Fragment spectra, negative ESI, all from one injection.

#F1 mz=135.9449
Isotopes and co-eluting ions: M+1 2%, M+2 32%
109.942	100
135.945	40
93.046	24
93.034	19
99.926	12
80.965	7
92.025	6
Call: Likely inorganic or metal-containing ion. Retention time: 2.6 min. Energy setting: 77.

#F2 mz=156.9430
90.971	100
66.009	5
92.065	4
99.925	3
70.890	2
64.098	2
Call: Likely inorganic or metal-containing ion. The spectrum may be mixed. Retention time: 2.6 min. Energy setting: 77.

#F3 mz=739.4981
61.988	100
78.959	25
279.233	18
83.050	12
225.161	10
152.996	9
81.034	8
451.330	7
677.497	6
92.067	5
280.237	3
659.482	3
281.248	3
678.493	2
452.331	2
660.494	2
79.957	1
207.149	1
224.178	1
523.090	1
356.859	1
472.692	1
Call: Fragments with one fitting formula: 83.050 C5H7O-, 81.034 C5H5O-. No formula scored well. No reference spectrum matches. Retention time: 2.9 min. Energy setting: 77.

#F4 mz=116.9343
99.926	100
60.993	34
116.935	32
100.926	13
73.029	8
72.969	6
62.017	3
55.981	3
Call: Likely inorganic or metal-containing ion. The spectrum may be mixed. Retention time: 3.0 min. Energy setting: 77.

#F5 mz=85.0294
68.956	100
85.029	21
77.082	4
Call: Composition C4H5O2-; not identified further. Another ion of the same compound would help confirm this. The spectrum may be mixed. Retention time: 3.0 min. Energy setting: 77.

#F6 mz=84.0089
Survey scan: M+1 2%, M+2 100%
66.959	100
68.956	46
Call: Best ion formula, uncertain: C3H2NO2-. Retention time: 2.5 min. Energy setting: 77.

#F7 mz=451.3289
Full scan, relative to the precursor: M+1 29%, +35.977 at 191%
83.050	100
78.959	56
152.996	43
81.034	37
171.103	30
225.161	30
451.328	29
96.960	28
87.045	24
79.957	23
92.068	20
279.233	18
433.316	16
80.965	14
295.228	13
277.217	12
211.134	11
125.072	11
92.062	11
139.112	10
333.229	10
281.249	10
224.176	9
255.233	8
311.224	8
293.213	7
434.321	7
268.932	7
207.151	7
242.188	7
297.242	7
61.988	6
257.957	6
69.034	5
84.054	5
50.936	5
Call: Fragments with one fitting formula: 171.103 C9H15O3-, 139.112 C9H15O-, 125.072 C6H9N2O-, 87.045 C4H7O2-, 83.050 C5H7O-, 81.034 C5H5O-, 69.034 C4H5O-. No formula scored well. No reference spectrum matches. Retention time: 3.0 min. Energy setting: 77.

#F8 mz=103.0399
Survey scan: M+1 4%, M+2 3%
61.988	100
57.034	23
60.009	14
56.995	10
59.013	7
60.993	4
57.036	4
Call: Composition C4H7O3-; not identified further. Some main peaks are unassigned, so the spectrum may be mixed. Retention time: 2.5 min. Energy setting: 77.

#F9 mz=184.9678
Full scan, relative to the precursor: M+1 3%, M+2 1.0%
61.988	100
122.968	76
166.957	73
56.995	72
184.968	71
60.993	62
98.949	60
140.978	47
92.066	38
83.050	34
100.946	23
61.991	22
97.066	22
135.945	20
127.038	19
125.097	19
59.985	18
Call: Neutral losses: H2O to 166.957, CO2 to 140.978. No formula scored well. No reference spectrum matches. Retention time: 2.8 min. Energy setting: 77.

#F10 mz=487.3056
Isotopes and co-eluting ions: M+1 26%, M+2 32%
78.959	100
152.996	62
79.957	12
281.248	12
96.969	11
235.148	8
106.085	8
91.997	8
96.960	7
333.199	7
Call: Candidate ion formulas, none certain: C23H44N4O5P- 0.12. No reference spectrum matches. Retention time: 2.9 min. Energy setting: 77.

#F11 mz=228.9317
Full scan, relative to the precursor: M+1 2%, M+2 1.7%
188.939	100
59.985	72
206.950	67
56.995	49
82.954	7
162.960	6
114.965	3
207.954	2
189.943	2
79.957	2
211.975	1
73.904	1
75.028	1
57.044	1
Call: Likely inorganic or metal-containing ion. Retention time: 2.7 min. Energy setting: 77.

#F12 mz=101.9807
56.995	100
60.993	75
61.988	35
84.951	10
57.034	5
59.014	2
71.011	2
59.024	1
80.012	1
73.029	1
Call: Probably not a sample metabolite as such: salt cluster ion, HNO4Na-. Retention time: 2.5 min. Energy setting: 77.

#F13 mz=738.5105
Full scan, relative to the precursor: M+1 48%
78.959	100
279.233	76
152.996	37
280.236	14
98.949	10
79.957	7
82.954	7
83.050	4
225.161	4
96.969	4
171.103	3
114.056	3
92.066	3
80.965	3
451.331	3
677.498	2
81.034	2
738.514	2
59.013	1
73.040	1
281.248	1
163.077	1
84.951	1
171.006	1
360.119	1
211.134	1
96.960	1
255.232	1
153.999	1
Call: No formula scored well. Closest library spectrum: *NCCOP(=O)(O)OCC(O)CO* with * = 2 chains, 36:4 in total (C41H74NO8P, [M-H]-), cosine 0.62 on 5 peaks; too weak to name it. Retention time: 3.0 min. Energy setting: 77.

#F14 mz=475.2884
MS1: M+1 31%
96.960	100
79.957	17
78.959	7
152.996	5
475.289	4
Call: Best ion formula, uncertain: C28H43O4S-. Likely class: Steroids and steroid derivatives. Retention time: 3.0 min. Energy setting: 77.
Chance of each structure for C28H44O4S [M-H]-: C=C1CCC(OS(=O)(=O)O)CC1=CC=C1CCCC2(C)C1CCC2C(C)C=CC(C)C(C)C 44% | none of these 56%
Peak assignments: 475.289 precursor | 96.960 HO4S-

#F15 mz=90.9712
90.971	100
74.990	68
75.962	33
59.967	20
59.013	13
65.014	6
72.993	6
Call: No formula scored well. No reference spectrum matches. Retention time: 2.8 min. Energy setting: 77.

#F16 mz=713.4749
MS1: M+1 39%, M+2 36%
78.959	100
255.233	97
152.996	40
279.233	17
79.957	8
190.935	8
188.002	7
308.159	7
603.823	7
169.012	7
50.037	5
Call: Probably PA 36:3;O, C39H71O9P, as [M-H]-. Retention time: 2.9 min. Energy setting: 77.
Peak assignments: 279.233 C18H31O2- | 255.233 C16H31O2- | 152.996 C3H6O5P- | 78.959 O3P-

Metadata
Species named by the depositors: Mus musculus
Mass spectrometer: Thermo Q Exactive Orbitrap
Sample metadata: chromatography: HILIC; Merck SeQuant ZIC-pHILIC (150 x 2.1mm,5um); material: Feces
Data set: Human to mouse microbiota transfer model demonstrates disease-modifying effects of the short-chain fatty acid biotherapy modified microbiota
Repository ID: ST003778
